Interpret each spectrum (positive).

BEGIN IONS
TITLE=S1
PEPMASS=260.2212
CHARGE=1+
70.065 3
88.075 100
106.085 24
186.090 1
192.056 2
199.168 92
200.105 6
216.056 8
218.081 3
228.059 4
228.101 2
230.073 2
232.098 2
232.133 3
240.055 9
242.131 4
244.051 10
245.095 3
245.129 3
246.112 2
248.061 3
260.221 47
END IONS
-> C14H30NO3+; most likely C14H29NO3 as [M+H]+. No structure assigned. This spectrum alone may not be enough to confirm it. Retention time: 6.6 min.
Peak formulas, by exact mass: 88.075 C4H10NO+; 106.085 C4H12NO2+; 199.168 C12H23O2+ (loss of C2H7NO); 260.221 C14H30NO3+ (precursor)
Possible structures for C14H29NO3 [M+H]+ (probability): N,N-bis(2-hydroxyethyl)decanamide, CCCCCCCCCC(=O)N(CCO)CCO 30%; 2-(2-hydroxyethylamino)ethyl decanoate, CCCCCCCCCC(=O)OCCNCCO 6%; something else 64%

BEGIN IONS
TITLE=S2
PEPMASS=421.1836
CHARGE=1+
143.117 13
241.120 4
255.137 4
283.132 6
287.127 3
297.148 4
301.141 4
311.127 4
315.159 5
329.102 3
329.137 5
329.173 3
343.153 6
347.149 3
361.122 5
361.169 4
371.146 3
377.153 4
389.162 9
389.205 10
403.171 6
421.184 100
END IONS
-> The ion is C22H29O8+. This scan alone may not settle the call. Retention time: 6.7 min.

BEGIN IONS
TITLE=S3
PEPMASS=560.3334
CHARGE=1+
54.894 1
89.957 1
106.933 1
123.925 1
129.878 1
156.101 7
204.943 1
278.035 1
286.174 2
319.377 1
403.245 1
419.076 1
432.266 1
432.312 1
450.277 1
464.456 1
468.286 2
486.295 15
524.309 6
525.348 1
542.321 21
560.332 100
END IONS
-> Formula candidates: C33H47NNaO5+ 0.16. Losses from the precursor: H2O to 542.321. Small ions: 156.101 C8H14NO2+. Retention time: 6.7 min.

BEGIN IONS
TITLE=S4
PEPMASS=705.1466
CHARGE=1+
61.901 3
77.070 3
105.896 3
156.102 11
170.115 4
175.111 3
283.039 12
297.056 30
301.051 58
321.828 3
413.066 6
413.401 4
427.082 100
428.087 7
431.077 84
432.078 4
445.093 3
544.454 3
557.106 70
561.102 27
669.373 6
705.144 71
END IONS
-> Ion formula probably C26H34NaO21+. Retention time: 6.8 min.
Peak formulas, by exact mass: 297.056 C11H14NaO8+; 301.051 C10H14NaO9+; 413.066 C15H18NaO12+; 427.082 C16H20NaO12+; 431.077 C15H20NaO13+; 557.106 C21H26NaO16+; 561.102 C20H26NaO17+; 705.144 C26H34NaO21+ (precursor)

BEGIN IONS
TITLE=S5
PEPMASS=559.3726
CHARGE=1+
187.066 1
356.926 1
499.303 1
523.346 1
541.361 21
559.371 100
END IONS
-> Ion formula probably C32H51N2O6+. Retention time: 6.8 min.
Peak formulas, by exact mass: 541.361 C32H49N2O5+ (loss of H2O); 559.371 C32H51N2O6+ (precursor)
Possible structures for C32H50N2O6 [M+H]+ (probability): CC1CCC2(OC1)OC1CC3C4CCC5CC(NC(=O)CC(=O)NCCO)CCC5(C)C4CC(=O)C3(C)C1C2C 10%; something else 90%

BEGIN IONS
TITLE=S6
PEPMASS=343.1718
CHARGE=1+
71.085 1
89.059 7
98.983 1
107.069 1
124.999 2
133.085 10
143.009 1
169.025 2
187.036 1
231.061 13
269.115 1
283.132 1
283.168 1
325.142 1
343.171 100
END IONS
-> Ion formula probably C15H28NaO7+. This ion alone may not settle the call. Retention time: 6.9 min.
Peak formulas, by exact mass: 71.085 C5H11+; 89.059 C4H9O2+; 133.085 C6H13O3+; 343.171 C15H28NaO7+ (precursor)

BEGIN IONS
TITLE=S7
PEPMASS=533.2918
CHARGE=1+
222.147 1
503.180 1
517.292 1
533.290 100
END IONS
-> The ion is C24H46NaO11+. This scan alone may not settle the call. Retention time: 7.0 min.

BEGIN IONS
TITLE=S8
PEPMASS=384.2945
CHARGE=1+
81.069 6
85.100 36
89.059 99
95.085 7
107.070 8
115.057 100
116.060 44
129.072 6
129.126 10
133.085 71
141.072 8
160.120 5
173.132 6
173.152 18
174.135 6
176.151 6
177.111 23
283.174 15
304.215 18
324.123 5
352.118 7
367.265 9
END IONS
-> Ion formula probably C18H42NO7+. Retention time: 7.2 min.
Peak formulas, by exact mass: 81.069 C6H9+; 85.100 C6H13+; 89.059 C4H9O2+; 95.085 C7H11+; 107.070 C4H11O3+; 129.126 C8H17O+; 133.085 C6H13O3+; 173.132 C13H17+; 173.152 C10H21O2+; 177.111 C8H17O4+; 283.174 C12H27O7+

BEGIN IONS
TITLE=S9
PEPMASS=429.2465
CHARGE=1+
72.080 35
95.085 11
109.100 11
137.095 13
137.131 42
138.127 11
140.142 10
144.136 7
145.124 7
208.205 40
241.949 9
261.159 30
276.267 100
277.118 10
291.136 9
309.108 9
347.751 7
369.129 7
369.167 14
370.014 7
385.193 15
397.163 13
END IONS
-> Ion formula probably C22H37O8+. This scan alone may not settle the call. Retention time: 7.2 min.

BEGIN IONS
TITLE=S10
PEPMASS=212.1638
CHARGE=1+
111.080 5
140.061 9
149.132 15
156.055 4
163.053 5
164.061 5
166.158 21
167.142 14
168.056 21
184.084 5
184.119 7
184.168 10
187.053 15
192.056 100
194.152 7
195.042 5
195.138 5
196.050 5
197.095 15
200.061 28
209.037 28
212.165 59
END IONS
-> Ion formula probably C12H22NO2+. Retention time: 7.3 min.

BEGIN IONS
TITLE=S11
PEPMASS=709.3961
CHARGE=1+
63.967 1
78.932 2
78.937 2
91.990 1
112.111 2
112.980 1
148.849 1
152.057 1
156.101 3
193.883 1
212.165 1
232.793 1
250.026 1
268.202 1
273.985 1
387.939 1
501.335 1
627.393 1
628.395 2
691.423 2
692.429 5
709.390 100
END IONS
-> The ion is C32H62NaO15+. This ion alone may not settle the call. Retention time: 7.3 min.

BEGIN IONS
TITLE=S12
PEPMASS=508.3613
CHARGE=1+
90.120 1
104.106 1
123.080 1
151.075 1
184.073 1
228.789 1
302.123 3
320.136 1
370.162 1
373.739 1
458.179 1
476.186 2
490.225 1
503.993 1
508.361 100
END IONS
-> Small ions: 151.075 C9H11O2+, 123.080 C8H11O+, 104.106 C5H14NO+. Retention time: 7.3 min.

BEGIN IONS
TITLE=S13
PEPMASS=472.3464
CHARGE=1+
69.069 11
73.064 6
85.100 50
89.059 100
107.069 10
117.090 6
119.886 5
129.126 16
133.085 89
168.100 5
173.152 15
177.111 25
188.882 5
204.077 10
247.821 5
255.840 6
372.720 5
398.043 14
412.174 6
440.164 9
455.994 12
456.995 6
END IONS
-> Tentatively CCCCCCOCCOCCOCCOCCOCCOCCOCCOCCO (C22H46O9, [M+NH4]+). Class: Organooxygen compounds. Retention time: 7.4 min.
Peak formulas, by exact mass: 69.069 C5H9+; 73.064 C4H9O+; 85.100 C6H13+; 89.059 C4H9O2+; 107.069 C4H11O3+; 117.090 C6H13O2+; 129.126 C8H17O+; 133.085 C6H13O3+; 168.100 C9H14NO2+; 173.152 C10H21O2+; 177.111 C8H17O4+
Possible structures for C22H46O9 [M+NH4]+ (probability): CCCCCCOCCOCCOCCOCCOCCOCCOCCOCCO 56%; CCC(C)CCOCCOCCOCCOCCOCCOCCOCCOCCO 8%; something else 36%

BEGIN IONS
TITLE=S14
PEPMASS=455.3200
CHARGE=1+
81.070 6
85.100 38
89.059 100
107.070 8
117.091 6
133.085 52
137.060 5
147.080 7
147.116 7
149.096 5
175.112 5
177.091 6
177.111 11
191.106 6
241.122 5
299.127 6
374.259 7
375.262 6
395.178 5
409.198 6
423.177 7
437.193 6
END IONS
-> Ion formula probably C22H47O9+. Class: Organooxygen compounds. Retention time: 7.4 min.
Peak formulas, by exact mass: 81.070 C6H9+; 85.100 C6H13+; 89.059 C4H9O2+; 107.070 C4H11O3+; 117.091 C6H13O2+; 133.085 C6H13O3+; 137.060 C8H9O2+; 147.080 C10H11O+; 147.116 C11H15+; 149.096 C10H13O+; 175.112 C12H15O+; 177.091 C11H13O2+; 177.111 C8H17O4+; 191.106 C12H15O2+

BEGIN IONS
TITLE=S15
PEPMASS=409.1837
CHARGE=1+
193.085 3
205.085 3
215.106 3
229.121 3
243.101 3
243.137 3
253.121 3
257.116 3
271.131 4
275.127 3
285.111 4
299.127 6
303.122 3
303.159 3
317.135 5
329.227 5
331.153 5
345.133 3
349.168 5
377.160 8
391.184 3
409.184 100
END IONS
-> Ion formula probably C21H29O8+. This ion alone may not settle the call. Retention time: 7.4 min.

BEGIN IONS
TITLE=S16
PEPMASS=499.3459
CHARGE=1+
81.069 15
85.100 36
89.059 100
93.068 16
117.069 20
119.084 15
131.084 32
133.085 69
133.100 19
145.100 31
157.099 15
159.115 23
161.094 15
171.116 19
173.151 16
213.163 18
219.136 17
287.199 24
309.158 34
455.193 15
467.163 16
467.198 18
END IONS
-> C24H51O10+; most likely C24H50O10 as [M+H]+. No structure assigned. This scan alone may not settle the call. Retention time: 7.4 min.
Peak formulas, by exact mass: 81.069 C6H9+; 85.100 C6H13+; 89.059 C4H9O2+; 93.068 C7H9+; 117.069 C9H9+; 119.084 C9H11+; 131.084 C10H11+; 133.085 C6H13O3+; 133.100 C10H13+; 145.100 C11H13+; 159.115 C12H15+; 161.094 C11H13O+; 171.116 C13H15+; 213.163 C16H21+; 219.136 C14H19O2+
Possible structures for C24H50O10 [M+H]+ (probability): CCCCCCOCCOCCOCCOCCOCCOCCOCCOCCOCCO 11%; something else 89%

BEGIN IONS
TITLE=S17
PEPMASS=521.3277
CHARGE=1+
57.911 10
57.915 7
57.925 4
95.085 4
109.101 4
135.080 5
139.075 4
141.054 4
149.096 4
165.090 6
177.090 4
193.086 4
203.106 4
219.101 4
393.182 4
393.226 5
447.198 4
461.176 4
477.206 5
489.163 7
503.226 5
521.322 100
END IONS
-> Small ions: 165.090 C10H13O2+, 149.096 C10H13O+, 139.075 C8H11O2+, 109.101 C8H13+, 95.085 C7H11+. Retention time: 7.5 min.

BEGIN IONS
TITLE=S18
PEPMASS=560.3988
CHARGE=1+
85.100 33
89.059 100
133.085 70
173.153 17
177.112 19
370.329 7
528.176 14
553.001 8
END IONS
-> Tentatively CCCCCCOCCOCCOCCOCCOCCOCCOCCOCCOCCOCCO (C26H54O11, [M+NH4]+). Retention time: 7.5 min.
Peak formulas, by exact mass: 85.100 C6H13+; 89.059 C4H9O2+; 133.085 C6H13O3+; 173.153 C10H21O2+; 177.112 C8H17O4+
Possible structures for C26H54O11 [M+NH4]+ (probability): CCCCCCOCCOCCOCCOCCOCCOCCOCCOCCOCCOCCO 51%; CCC(C)CCOCCOCCOCCOCCOCCOCCOCCOCCOCCOCCO (in silico) 3%; something else 46%

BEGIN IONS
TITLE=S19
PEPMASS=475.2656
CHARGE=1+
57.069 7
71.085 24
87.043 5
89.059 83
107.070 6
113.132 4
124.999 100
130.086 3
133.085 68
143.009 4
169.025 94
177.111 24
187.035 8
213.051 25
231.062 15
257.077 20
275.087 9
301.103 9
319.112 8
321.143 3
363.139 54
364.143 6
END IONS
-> Formula candidates: C25H40NaO7+ 0.19. Small ions: 133.085 C6H13O3+, 107.070 C4H11O3+, 89.059 C4H9O2+, 71.085 C5H11+, 57.069 C4H9+. Retention time: 7.5 min.

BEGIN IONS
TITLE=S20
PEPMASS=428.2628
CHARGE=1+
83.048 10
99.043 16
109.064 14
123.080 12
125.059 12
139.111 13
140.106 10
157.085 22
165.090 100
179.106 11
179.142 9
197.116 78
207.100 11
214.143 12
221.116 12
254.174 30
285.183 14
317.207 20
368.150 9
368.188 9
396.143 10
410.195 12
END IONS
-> C22H38NO7+; most likely C22H37NO7 as [M+H]+. No structure assigned. Retention time: 7.5 min.
Peak formulas, by exact mass: 83.048 C5H7O+; 99.043 C5H7O2+; 109.064 C7H9O+; 123.080 C8H11O+; 125.059 C7H9O2+; 139.111 C9H15O+; 140.106 C8H14NO+; 157.085 C8H13O3+; 165.090 C10H13O2+; 179.106 C11H15O2+; 179.142 C12H19O+; 197.116 C11H17O3+; 207.100 C12H15O3+; 214.143 C11H20NO3+; 221.116 C13H17O3+; 254.174 C14H24NO3+; 285.183 C19H25O2+

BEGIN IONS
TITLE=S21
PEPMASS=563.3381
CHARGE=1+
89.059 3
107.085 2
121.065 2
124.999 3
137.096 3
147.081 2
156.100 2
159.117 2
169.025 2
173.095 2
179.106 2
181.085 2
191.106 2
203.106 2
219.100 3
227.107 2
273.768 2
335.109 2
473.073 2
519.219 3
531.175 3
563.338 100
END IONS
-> C26H52NaO11+; most likely C26H52O11 as [M+Na]+. No structure assigned. This ion alone may not settle the call. Retention time: 7.5 min.
Peak formulas, by exact mass: 89.059 C4H9O2+; 107.085 C8H11+; 121.065 C8H9O+; 137.096 C9H13O+; 159.117 C12H15+; 173.095 C12H13O+; 179.106 C11H15O2+; 181.085 C10H13O3+; 191.106 C12H15O2+; 203.106 C13H15O2+; 219.100 C13H15O3+; 563.338 C26H52NaO11+ (precursor)

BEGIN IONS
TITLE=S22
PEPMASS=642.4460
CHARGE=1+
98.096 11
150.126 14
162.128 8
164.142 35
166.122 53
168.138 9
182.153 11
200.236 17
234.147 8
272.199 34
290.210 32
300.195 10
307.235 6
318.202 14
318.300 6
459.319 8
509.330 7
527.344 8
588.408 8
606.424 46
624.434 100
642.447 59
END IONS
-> Ion formula probably C37H60N3O6+. Retention time: 7.6 min.
Peak formulas, by exact mass: 98.096 C6H12N+; 150.126 C10H16N+; 162.128 C11H16N+; 164.142 C11H18N+; 166.122 C10H16NO+; 168.138 C10H18NO+; 182.153 C11H20NO+; 200.236 C13H30N+; 234.147 C14H20NO2+; 272.199 C18H26NO+; 290.210 C18H28NO2+; 300.195 C19H26NO2+; 307.235 C18H31N2O2+; 459.319 C27H43N2O4+; 527.344 C31H47N2O5+; 606.424 C37H56N3O4+ (loss of 2 H2O); 624.434 C37H58N3O5+ (loss of H2O); 642.447 C37H60N3O6+ (precursor)

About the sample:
Source given for the study: environmental samples
Mass spectrometer: LTQ Orbitrap Elite
Study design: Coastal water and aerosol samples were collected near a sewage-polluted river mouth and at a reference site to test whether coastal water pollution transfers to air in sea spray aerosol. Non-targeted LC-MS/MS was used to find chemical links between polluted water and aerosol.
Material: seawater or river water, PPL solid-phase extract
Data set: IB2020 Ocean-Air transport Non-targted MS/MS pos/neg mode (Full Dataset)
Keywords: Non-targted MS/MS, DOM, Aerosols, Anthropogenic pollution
